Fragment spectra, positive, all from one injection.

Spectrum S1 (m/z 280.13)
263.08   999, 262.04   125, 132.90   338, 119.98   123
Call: Best ion formula, uncertain: C13H18N3O4+. This spectrum alone may not be enough to confirm it. It comes off at 1598 s. CE 35.

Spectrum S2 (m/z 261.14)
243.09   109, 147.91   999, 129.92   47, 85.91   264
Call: Best ion formula, uncertain: C11H21N2O5+. This spectrum alone may not be enough to confirm it. It comes off at 1398 s. CE 35.

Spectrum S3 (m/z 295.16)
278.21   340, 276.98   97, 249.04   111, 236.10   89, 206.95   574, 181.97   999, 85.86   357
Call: Best ion formula, uncertain: C15H23N2O4+. This spectrum alone may not be enough to confirm it. It comes off at 1989 s. CE 35.

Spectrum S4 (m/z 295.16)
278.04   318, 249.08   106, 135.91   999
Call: Best ion formula, uncertain: C15H23N2O4+. This spectrum alone may not be enough to confirm it. It comes off at 2174 s. CE 35.

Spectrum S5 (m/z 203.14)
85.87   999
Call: Best ion formula, uncertain: C9H19N2O3+. This spectrum alone may not be enough to confirm it. It comes off at 1576 s. CE 35.

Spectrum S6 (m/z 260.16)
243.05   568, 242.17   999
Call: Best ion formula, uncertain: C11H22N3O4+. This spectrum alone may not be enough to confirm it. It comes off at 1807 s. CE 35.

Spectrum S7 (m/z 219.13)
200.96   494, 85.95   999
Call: Best ion formula, uncertain: C9H19N2O4+. This spectrum alone may not be enough to confirm it. It comes off at 1292 s. CE 35.

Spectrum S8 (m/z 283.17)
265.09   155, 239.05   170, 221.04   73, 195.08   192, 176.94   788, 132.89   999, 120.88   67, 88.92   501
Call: Best ion formula, uncertain: C12H27O7+. This spectrum alone may not be enough to confirm it. It comes off at 2075 s. CE 35.

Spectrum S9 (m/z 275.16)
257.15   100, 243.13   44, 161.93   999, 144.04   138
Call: Best ion formula, uncertain: C12H23N2O5+. This spectrum alone may not be enough to confirm it. It comes off at 2037 s. CE 35.

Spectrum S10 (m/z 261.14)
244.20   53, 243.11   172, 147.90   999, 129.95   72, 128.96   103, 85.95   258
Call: Best ion formula, uncertain: C11H21N2O5+. This spectrum alone may not be enough to confirm it. It comes off at 1375 s. CE 35.

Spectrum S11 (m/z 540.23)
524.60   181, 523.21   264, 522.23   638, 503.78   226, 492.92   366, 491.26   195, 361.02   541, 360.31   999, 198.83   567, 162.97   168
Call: Best ion formula, uncertain: C22H38NO14+. This spectrum alone may not be enough to confirm it. It comes off at 2229 s. CE 35.

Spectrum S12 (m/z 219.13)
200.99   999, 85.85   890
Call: Best ion formula, uncertain: C9H19N2O4+. This spectrum alone may not be enough to confirm it. It comes off at 1362 s. CE 35.

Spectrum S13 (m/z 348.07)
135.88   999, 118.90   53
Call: Best ion formula, uncertain: C10H15N5O7P+. This spectrum alone may not be enough to confirm it. It comes off at 1215 s. CE 35.

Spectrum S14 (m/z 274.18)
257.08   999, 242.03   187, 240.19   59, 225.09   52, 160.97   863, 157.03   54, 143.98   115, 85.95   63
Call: Best ion formula, uncertain: C12H24N3O4+. This spectrum alone may not be enough to confirm it. It comes off at 1885 s. CE 35.

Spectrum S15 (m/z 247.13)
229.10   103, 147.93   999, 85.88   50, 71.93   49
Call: Best ion formula, uncertain: C10H19N2O5+. This spectrum alone may not be enough to confirm it. It comes off at 1220 s. CE 35.

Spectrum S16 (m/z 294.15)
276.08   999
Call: Best ion formula, uncertain: C12H24NO7+. This spectrum alone may not be enough to confirm it. It comes off at 1296 s. CE 35.

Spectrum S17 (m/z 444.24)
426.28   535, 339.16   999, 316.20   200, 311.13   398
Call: Best ion formula, uncertain: C19H34N5O7+. This spectrum alone may not be enough to confirm it. Estimated probability 0.59. It comes off at 1952 s. CE 35.

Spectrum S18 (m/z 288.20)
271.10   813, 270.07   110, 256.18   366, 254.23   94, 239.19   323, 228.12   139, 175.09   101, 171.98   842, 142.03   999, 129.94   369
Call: Best ion formula, uncertain: C12H26N5O3+. This spectrum alone may not be enough to confirm it. It comes off at 1448 s. CE 35.

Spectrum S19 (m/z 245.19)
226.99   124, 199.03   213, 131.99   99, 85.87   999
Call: Best ion formula, uncertain: C12H25N2O3+. This spectrum alone may not be enough to confirm it. It comes off at 2161 s. CE 35.

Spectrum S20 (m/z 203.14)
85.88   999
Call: Best ion formula, uncertain: C9H19N2O3+. This spectrum alone may not be enough to confirm it. It comes off at 1503 s. CE 35.

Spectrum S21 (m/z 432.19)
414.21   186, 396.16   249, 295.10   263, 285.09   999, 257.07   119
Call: Best ion formula, uncertain: C19H30NO10+. This spectrum alone may not be enough to confirm it. It comes off at 1590 s. CE 35.

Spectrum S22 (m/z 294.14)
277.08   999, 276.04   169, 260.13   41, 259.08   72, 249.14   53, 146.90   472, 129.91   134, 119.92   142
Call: Best ion formula, uncertain: C14H20N3O4+. This spectrum alone may not be enough to confirm it. It comes off at 1668 s. CE 35.

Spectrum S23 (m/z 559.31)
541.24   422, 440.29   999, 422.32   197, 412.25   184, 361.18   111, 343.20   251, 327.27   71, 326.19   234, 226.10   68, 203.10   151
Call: Best ion formula, uncertain: C24H43N6O9+. This spectrum alone may not be enough to confirm it. Estimated probability 0.71. It comes off at 1983 s. CE 35.

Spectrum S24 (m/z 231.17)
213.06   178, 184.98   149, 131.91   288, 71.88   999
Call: Best ion formula, uncertain: C11H23N2O3+. This spectrum alone may not be enough to confirm it. It comes off at 2044 s. CE 35.

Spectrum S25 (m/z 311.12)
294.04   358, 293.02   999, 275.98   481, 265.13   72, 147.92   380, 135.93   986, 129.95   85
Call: Best ion formula, uncertain: C14H19N2O6+. This spectrum alone may not be enough to confirm it. It comes off at 1532 s. CE 35.

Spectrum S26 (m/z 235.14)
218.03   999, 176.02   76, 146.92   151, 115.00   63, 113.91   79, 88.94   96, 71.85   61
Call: Best ion formula, uncertain: C13H19N2O2+. This spectrum alone may not be enough to confirm it. It comes off at 1890 s. CE 35.

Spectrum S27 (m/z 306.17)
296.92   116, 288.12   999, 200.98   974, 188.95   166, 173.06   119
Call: Best ion formula, uncertain: C12H24N3O6+. This spectrum alone may not be enough to confirm it. It comes off at 1580 s. CE 35.

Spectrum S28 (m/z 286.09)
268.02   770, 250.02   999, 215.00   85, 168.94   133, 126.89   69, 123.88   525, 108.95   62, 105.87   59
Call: Best ion formula, uncertain: C12H16NO7+. This spectrum alone may not be enough to confirm it. It comes off at 1672 s. CE 35.

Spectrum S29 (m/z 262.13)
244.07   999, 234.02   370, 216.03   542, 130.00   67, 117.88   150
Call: Best ion formula, uncertain: C11H20NO6+. This spectrum alone may not be enough to confirm it. It comes off at 1211 s. CE 35.

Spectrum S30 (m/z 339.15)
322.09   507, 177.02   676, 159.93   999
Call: Best ion formula, uncertain: C16H23N2O6+. This spectrum alone may not be enough to confirm it. It comes off at 1496 s. CE 35.

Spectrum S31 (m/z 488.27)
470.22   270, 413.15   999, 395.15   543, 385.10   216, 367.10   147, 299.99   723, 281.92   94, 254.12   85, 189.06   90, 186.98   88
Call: Best ion formula, uncertain: C21H38N5O8+. This spectrum alone may not be enough to confirm it. It comes off at 2242 s. CE 35.

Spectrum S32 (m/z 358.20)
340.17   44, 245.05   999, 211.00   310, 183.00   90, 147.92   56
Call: Best ion formula, uncertain: C16H28N3O6+. This spectrum alone may not be enough to confirm it. It comes off at 1858 s. CE 35.

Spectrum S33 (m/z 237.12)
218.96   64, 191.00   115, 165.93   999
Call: Best ion formula, uncertain: C12H17N2O3+. This spectrum alone may not be enough to confirm it. It comes off at 2023 s. CE 35.

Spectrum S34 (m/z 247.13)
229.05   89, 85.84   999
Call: Best ion formula, uncertain: C10H19N2O5+. This spectrum alone may not be enough to confirm it. It comes off at 1423 s. CE 35.

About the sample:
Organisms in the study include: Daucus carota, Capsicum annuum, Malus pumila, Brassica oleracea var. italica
Instrument: LTQ-FT (Thermo Fisher Scientific)
Sample metadata: organism: Capsicum annuum; tissue: fruit; isolate: KDRI2022_SE62_KP009
Project: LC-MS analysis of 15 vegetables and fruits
